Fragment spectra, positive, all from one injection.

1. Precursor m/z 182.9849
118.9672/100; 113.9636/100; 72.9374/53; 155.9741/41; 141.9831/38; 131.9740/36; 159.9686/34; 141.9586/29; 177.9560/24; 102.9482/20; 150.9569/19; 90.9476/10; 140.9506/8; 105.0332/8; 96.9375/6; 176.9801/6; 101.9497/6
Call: Reads as inorganic or metal-containing ion. Elutes at 173 s.

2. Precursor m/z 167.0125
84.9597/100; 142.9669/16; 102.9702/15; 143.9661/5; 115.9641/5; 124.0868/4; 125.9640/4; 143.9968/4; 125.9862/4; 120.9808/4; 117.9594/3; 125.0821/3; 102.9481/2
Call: Reads as inorganic or metal-containing ion. Elutes at 174 s.

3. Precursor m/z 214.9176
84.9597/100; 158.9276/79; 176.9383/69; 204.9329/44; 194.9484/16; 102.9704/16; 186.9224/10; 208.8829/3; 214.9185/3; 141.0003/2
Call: Reads as inorganic or metal-containing ion. Elutes at 427 s.

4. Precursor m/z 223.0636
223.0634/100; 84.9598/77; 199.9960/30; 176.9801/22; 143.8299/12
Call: Reads as inorganic or metal-containing ion. A better scan would help confirm this. Elutes at 169 s.

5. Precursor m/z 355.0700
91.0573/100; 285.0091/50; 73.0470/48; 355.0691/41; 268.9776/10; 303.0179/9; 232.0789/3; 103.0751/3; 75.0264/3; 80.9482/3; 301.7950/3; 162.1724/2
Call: Reads as siloxane background ion. Elutes at 251 s.

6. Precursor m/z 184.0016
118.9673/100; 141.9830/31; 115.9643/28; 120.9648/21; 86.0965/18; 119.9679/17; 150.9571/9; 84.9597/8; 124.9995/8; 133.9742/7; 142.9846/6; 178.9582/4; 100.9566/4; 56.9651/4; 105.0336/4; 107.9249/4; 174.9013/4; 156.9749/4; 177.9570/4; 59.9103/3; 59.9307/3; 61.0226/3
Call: Reads as inorganic or metal-containing ion. Elutes at 383 s.

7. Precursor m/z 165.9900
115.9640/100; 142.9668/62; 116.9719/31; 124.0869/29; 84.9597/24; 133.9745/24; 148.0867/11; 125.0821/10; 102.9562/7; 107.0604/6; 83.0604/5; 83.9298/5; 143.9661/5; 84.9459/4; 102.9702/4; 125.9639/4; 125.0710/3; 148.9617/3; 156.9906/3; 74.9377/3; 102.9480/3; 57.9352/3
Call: Reads as inorganic or metal-containing ion. Elutes at 362 s.

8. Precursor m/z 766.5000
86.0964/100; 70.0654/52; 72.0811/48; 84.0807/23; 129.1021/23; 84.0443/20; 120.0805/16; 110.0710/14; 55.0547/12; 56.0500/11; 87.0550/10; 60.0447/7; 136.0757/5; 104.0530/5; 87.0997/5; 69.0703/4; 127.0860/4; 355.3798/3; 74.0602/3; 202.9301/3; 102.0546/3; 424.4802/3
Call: No annotation. Elutes at 175 s.

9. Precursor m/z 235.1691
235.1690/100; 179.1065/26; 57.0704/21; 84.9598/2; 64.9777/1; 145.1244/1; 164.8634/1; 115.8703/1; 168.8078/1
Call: [M+H]+ of C15H22O2, probably 3,5-Ditert-butyl-4-hydroxybenzaldehyde, CC(C)(C)c1cc(C=O)cc(C(C)(C)C)c1O. Elutes at 228 s.
Fragment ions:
  m/z 57.0704 C4H9+ (*C(C)(C)C)
  m/z 179.1065 C11H15O2+ (*c1cc(C=O)cc(C(C)(C)C)c1O)
  m/z 235.1690 precursor
Ranked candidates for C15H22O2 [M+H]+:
  76% 3,5-Ditert-butyl-4-hydroxybenzaldehyde, CC(C)(C)c1cc(C=O)cc(C(C)(C)C)c1O
  11% 3,5-Di-tert-butylsalicylaldehyde, CC(C)(C)c1cc(C=O)c(O)c(C(C)(C)C)c1
  13% not listed

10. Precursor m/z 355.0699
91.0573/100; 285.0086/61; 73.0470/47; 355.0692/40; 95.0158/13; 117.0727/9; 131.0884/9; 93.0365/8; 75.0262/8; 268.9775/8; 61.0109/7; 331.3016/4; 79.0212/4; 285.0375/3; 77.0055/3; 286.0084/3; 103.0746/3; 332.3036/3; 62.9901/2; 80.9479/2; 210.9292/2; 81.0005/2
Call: Reads as siloxane background ion. Elutes at 353 s.

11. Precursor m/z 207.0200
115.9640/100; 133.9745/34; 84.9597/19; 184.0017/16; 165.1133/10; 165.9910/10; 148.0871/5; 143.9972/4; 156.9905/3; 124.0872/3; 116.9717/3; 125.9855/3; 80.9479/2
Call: Reads as inorganic or metal-containing ion. A better scan would help confirm this. Elutes at 309 s.

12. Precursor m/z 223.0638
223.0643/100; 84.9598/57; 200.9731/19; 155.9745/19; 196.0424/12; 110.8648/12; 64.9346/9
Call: Reads as inorganic or metal-containing ion. A better scan would help confirm this. Elutes at 304 s.

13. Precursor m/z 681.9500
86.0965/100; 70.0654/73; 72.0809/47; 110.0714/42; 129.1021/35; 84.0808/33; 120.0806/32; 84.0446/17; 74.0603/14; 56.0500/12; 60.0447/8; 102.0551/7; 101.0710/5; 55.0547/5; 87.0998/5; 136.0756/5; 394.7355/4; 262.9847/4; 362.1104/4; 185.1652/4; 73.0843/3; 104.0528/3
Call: Unassigned. Elutes at 151 s.

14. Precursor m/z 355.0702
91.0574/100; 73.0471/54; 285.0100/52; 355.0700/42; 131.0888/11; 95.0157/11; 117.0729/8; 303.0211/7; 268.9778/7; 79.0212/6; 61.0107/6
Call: Reads as siloxane background ion. Elutes at 303 s.

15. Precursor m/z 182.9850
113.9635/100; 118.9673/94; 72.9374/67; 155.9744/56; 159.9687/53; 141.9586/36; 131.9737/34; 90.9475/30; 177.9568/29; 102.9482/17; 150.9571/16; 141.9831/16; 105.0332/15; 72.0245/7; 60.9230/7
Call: Reads as inorganic or metal-containing ion. Elutes at 204 s.

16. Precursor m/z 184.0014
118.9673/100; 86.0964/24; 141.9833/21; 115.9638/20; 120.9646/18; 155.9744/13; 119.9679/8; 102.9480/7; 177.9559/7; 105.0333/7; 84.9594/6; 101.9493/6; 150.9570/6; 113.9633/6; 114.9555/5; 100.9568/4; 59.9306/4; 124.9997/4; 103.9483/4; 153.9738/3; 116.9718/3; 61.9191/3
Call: Reads as inorganic or metal-containing ion. Elutes at 350 s.

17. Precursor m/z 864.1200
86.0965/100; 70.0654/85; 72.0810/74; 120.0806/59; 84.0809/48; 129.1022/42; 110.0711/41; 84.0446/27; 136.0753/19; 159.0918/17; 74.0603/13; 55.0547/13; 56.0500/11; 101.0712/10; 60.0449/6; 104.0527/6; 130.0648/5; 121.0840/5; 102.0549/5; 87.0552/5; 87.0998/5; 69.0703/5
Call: Not annotated. Elutes at 151 s.

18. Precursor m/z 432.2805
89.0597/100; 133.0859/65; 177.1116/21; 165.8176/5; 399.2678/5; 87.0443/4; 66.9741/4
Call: Tentatively Nonaethylene glycol, OCCOCCOCCOCCOCCOCCOCCOCCOCCO (C18H38O10, [M+NH4]+). Likely class: Organooxygen compounds. Elutes at 124 s.
Fragment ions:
  m/z 87.0443 C4H7O2+
  m/z 89.0597 C4H9O2+
  m/z 133.0859 C6H13O3+
  m/z 177.1116 C8H17O4+
Ranked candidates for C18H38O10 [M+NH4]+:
  57% Nonaethylene glycol, OCCOCCOCCOCCOCCOCCOCCOCCOCCO
  43% not listed

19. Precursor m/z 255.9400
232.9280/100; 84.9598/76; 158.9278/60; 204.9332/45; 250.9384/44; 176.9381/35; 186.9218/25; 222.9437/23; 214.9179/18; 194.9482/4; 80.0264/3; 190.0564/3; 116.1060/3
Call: Reads as inorganic or metal-containing ion. Elutes at 429 s.

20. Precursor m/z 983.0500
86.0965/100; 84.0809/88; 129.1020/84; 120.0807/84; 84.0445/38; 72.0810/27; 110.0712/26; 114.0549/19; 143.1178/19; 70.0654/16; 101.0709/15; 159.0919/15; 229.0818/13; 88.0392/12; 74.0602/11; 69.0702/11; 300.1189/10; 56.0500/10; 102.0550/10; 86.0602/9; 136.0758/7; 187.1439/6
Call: Unknown. Elutes at 144 s.

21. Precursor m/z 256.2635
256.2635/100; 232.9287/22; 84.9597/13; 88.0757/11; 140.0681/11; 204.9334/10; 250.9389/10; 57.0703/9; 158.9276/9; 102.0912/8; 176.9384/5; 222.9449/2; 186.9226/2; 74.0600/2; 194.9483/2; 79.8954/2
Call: The ion is C16H34NO+. Elutes at 305 s.

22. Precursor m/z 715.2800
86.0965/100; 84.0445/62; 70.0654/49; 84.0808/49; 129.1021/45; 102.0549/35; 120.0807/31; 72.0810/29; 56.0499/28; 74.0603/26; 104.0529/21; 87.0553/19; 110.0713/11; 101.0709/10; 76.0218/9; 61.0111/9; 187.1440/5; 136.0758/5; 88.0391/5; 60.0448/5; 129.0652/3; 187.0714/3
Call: Not annotated. Elutes at 145 s.

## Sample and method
Mass spectrometer: Q Exactive
Study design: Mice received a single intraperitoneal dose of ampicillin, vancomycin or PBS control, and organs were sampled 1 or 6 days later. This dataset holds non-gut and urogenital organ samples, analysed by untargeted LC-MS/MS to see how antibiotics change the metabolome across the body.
Run type: blank
Title: ABX 3D Mouse Plates 22-28
Accession: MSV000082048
